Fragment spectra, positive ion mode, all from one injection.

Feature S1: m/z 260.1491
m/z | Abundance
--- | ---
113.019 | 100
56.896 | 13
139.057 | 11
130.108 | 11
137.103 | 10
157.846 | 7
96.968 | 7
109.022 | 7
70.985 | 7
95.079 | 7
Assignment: Best ion formula, uncertain: C12H22NO5+. Some main peaks are unassigned, so the spectrum may be mixed. tR 3599 s.

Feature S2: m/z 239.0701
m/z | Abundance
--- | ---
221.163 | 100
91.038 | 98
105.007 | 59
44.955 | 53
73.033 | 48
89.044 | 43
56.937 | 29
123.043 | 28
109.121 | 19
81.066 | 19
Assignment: No formula scored well. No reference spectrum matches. tR 3598 s.

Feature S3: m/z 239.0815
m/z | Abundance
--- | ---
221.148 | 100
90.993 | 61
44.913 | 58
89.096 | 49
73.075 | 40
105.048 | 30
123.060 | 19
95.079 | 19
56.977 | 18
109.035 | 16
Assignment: No formula scored well. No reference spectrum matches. tR 3599 s.

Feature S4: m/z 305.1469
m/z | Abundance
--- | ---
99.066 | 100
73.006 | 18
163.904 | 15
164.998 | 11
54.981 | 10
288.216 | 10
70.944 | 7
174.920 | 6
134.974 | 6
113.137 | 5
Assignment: Best ion formula, uncertain: C14H22N2NaO4+. A better scan would help confirm this. tR 3597 s.

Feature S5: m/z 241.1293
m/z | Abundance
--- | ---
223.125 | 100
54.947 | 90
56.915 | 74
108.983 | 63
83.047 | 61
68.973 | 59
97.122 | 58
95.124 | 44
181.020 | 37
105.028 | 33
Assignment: No formula scored well. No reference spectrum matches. tR 3598 s.

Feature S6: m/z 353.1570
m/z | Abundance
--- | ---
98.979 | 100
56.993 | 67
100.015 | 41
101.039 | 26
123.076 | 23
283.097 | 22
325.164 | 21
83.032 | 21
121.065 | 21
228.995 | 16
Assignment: Best ion formula, uncertain: C16H26NaO7+. Some main peaks are unassigned, so the spectrum may be mixed. tR 3597 s.

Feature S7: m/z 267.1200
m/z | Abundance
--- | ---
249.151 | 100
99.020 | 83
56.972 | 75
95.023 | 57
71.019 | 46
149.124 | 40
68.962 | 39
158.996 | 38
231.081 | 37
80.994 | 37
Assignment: Best ion formula, uncertain: C12H20NaO5+. Another ion of the same compound would help confirm this. Some main peaks are unassigned, so the spectrum may be mixed. tR 3597 s.

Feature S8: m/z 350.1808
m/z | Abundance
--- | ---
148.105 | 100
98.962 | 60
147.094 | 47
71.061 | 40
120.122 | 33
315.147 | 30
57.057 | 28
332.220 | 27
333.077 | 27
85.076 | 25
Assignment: No formula scored well. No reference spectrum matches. tR 3594 s.

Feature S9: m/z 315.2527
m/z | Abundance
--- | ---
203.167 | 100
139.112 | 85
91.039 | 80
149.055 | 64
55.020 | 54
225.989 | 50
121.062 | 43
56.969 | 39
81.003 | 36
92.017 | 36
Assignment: Best ion formula, uncertain: C18H35O4+. Some main peaks are unassigned, so the spectrum may be mixed. tR 3598 s.

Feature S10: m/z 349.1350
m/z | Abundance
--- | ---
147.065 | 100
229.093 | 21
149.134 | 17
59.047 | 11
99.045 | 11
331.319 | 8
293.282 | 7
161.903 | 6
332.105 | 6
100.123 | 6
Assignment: Ranked ion formulas (unconfirmed): C12H21N4O8+ 0.30. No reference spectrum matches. tR 3595 s.

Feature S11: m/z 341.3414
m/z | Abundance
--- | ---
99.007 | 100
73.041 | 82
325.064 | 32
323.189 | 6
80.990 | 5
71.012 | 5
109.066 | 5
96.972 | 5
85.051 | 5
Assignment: Best ion formula, uncertain: C22H45O2+. Some main peaks are unassigned, so the spectrum may be mixed. tR 3596 s.

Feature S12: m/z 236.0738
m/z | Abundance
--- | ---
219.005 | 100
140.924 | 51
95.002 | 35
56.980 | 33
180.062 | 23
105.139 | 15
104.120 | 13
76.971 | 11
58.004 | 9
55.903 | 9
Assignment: Best ion formula, uncertain: C12H14NO2S+. A better scan would help confirm this. Some main peaks are unassigned, so the spectrum may be mixed. tR 3598 s.

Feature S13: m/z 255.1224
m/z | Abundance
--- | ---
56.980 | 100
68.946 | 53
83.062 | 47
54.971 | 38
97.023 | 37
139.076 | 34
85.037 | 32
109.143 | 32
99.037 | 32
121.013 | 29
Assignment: No formula scored well. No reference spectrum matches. tR 3594 s.

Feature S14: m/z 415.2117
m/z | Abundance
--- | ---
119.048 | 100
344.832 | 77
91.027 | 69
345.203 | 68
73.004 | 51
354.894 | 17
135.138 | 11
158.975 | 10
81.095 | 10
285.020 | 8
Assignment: Best ion formula, uncertain: C24H31O6+. tR 3598 s.

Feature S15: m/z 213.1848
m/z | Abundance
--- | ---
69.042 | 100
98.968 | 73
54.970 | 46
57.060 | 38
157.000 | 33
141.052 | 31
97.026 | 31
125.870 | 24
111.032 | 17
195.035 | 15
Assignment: Best ion formula, uncertain: C13H25O2+. Some main peaks are unassigned, so the spectrum may be mixed. tR 3598 s.

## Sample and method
Organism or sample type: Homo sapiens
Mass spectrometer: Orbitrap Eclipse
Study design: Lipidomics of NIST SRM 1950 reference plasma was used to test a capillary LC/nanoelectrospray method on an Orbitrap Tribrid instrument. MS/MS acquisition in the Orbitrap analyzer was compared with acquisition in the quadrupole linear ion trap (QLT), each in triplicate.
Method: MS/MS in quadrupole linear ion trap
Material: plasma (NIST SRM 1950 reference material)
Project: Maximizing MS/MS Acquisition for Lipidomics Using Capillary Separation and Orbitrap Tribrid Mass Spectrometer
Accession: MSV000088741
